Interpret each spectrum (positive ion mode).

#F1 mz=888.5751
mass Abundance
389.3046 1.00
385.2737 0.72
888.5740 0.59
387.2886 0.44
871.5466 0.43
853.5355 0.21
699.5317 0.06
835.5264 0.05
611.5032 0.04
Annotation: Best ion formula, uncertain: C50H83NO10P+. It comes off at 5.2 min.
Fragment ions: 888.5740: precursor | 871.5466: C50H80O10P+ (NH3 lost) | 853.5355: C50H78O9P+ (H2O + NH3 lost) | 835.5264: C50H76O8P+ (2 H2O + NH3 lost) | 389.3046: C25H41O3+ | 387.2886: C25H39O3+ | 385.2737: C25H37O3+

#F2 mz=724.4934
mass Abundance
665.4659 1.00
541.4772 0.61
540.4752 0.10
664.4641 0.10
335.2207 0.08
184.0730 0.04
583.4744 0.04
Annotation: Best ion formula, uncertain: C38H72NNaO8P+. It comes off at 5.2 min.

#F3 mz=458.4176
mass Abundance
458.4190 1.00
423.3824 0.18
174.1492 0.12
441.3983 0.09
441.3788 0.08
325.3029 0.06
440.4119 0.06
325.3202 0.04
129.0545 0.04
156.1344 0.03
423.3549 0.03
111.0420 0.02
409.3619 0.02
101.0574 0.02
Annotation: Best ion formula, uncertain: C27H56NO4+. This scan alone may not settle the call. It comes off at 5.2 min.
Fragment ions: 458.4190: precursor | 440.4119: C27H54NO3+ (H2O lost) | 423.3824: C27H51O3+ (H2O + NH3 lost) | 174.1492: C9H20NO2+ | 129.0545: C6H9O3+

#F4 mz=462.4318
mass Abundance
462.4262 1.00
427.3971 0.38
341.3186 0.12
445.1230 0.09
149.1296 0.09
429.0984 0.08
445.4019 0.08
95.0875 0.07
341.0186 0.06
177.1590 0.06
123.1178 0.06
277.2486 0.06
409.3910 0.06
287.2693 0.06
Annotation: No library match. No confident formula. It comes off at 5.2 min.

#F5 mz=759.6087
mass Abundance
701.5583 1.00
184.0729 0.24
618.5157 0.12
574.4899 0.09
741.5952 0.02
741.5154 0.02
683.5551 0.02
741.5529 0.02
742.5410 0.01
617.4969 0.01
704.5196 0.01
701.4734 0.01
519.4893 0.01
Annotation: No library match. Formula candidates: C42H83N2O9+ (81% of fragment height). It comes off at 5.3 min.

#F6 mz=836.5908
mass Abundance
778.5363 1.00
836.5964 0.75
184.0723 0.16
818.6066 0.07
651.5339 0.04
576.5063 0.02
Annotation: Best ion formula, uncertain: C44H84NO13+. The selected precursor is its M+2 isotope peak. It comes off at 5.2 min.

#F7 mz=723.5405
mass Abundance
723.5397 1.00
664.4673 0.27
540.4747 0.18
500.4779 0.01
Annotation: A weak lead: SM 34:2;O2, C39H77N2O6P, [M+Na]+. It comes off at 5.2 min.
Fragment ions: 723.5397: precursor | 664.4673: C36H68NNaO6P+ (C3H9N lost)

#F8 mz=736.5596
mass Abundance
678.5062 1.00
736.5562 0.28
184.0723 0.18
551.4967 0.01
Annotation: Best ion formula, uncertain: C44H71N7NaO+. This scan alone may not settle the call. It comes off at 5.2 min.
Fragment ions: 736.5562: precursor | 678.5062: C42H65N5NaO+ (C2H6N2 lost) | 184.0723: C10H11NNaO+

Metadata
Source: Mus musculus
Method: QTOF positive mode
Genotype: wild type
Material: macrophages
Dataset: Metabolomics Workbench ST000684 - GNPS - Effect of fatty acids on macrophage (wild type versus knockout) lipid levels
